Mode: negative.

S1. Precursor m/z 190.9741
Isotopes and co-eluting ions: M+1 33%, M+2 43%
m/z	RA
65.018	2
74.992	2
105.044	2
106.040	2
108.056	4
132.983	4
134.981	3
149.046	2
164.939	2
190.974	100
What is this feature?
Reads as inorganic or metal-containing ion. A better scan would help confirm this. (p = 0.78). RT 448 s. Collision energy 35.

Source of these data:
MS platform: Q Exactive
Study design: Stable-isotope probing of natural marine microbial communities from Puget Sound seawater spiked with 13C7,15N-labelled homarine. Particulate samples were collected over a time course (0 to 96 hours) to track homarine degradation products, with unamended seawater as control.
Run type: pooled QC
Method: HILIC negative mode DDA
Sample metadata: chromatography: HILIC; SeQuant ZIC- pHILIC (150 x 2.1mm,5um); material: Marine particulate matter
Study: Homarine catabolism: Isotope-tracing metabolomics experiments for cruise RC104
